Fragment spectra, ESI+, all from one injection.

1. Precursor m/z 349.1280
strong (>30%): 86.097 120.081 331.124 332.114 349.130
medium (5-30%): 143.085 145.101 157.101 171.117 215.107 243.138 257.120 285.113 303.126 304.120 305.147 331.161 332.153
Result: By mass alone: 171.117 C13H15+, 145.101 C11H13+, 143.085 C11H11+, 120.081 C8H10N+, 86.097 C5H12N+. Commonly read as 120.081 (phenylalanine immonium), 86.097 (leucine or isoleucine immonium), though other structures fit. Retention 219 s.

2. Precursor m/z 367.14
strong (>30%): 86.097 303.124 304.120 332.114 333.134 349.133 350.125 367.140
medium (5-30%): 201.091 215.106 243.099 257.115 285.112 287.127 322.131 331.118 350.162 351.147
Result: Likely metal adduct ion. Confidence 0.66. Retention 213 s.

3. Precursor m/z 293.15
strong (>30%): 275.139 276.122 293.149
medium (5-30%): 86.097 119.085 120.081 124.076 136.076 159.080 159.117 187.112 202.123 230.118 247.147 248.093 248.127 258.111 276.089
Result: By mass alone: 159.117 C12H15+, 136.076 C8H10NO+, 124.076 C7H10NO+, 120.081 C8H10N+, 86.097 C5H12N+. Retention 213 s.

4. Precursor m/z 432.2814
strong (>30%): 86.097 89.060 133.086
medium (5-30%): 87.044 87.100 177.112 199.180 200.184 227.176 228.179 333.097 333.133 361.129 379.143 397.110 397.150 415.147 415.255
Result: By mass alone: 133.086 C6H13O3+, 89.060 C4H9O2+, 87.044 C4H7O2+, 86.097 C5H12N+. Commonly read as 133.086 (polyethylene glycol unit), 89.060 (polyethylene glycol unit), 86.097 (leucine or isoleucine immonium), though other structures fit. Retention 214 s.

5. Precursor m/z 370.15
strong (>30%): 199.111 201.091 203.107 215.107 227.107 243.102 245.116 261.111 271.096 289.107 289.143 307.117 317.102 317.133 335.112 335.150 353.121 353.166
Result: Unassigned. Retention 218 s.

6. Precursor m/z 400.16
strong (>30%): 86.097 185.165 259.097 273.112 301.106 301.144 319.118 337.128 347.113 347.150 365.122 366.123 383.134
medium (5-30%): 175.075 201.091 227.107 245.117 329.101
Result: By mass alone: 86.097 C5H12N+. Commonly read as 86.097 (leucine or isoleucine immonium), though other structures fit. Retention 217 s.

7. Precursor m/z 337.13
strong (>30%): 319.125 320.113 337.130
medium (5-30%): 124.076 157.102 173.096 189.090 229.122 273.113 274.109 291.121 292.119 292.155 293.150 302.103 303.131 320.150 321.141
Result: Likely calcium adduct ion: CaC14H23N3O4+. A better scan would help confirm this. Confidence 0.68. Retention 217 s.

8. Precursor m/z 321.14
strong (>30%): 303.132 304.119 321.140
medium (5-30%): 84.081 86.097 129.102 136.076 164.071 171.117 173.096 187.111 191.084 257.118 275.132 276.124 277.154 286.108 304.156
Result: By mass alone: 136.076 C8H10NO+, 129.102 C6H13N2O+, 86.097 C5H12N+, 84.081 C5H10N+. Commonly read as 136.076 (tyrosine immonium), 86.097 (leucine or isoleucine immonium), 84.081 (lysine or pipecolate immonium), though other structures fit. Retention 214 s.

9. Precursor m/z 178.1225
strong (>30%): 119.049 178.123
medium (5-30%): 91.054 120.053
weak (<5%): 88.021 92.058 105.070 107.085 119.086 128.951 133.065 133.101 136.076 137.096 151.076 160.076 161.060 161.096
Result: By mass alone: 133.101 C10H13+, 91.054 C7H7+. Commonly read as 91.054 (benzyl or tropylium), though other structures fit. Retention 215 s.

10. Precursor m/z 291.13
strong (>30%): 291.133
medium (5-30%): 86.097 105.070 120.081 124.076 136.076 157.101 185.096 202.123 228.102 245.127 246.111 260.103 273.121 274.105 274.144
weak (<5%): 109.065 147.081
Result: By mass alone: 136.076 C8H10NO+, 124.076 C7H10NO+, 120.081 C8H10N+, 105.070 C8H9+, 86.097 C5H12N+. Commonly read as 136.076 (tyrosine immonium), 120.081 (phenylalanine immonium), 86.097 (leucine or isoleucine immonium), though other structures fit. Retention 217 s.

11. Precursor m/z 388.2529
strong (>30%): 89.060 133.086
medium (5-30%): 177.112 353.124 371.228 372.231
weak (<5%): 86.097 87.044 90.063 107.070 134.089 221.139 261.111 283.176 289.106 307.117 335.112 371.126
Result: By mass alone: 133.086 C6H13O3+, 89.060 C4H9O2+. Commonly read as 133.086 (polyethylene glycol unit), 89.060 (polyethylene glycol unit), though other structures fit. Retention 214 s.

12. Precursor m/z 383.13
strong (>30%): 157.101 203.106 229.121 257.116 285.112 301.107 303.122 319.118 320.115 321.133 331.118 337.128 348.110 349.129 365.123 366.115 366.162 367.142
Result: Likely calcium adduct ion: CaC16H27N2O4S+. Confidence 0.70. Retention 216 s.

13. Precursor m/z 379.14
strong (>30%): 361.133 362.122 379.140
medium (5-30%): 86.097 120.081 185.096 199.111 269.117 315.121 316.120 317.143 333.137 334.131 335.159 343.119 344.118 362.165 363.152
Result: By mass alone: 120.081 C8H10N+, 86.097 C5H12N+. Commonly read as 120.081 (phenylalanine immonium), 86.097 (leucine or isoleucine immonium), though other structures fit. Retention 214 s.

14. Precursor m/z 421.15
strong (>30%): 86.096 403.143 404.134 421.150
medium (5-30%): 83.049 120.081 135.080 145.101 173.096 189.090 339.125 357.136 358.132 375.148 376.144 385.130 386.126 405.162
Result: By mass alone: 145.101 C11H13+, 120.081 C8H10N+, 86.096 C5H12N+, 83.049 C5H7O+. Commonly read as 120.081 (phenylalanine immonium), 86.096 (leucine or isoleucine immonium), though other structures fit. Retention 216 s.

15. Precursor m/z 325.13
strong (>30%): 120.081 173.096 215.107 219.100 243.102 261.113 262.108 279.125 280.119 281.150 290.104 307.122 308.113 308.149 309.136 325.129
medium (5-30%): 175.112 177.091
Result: Likely calcium adduct ion: CaC13H23N3O4+. Confidence 0.70. Retention 218 s.

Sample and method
Source given for the study: environmental samples
Mass spectrometer: Q Exactive
Study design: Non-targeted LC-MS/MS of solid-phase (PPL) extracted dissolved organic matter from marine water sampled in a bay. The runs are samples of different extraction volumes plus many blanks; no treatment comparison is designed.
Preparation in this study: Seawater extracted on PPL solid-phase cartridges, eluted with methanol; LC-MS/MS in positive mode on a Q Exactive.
Run details: method: positive mode; extract: PPL solid-phase extraction; material: seawater dissolved organic matter
Title: Marine DOM Hawaii K-Bay Survey
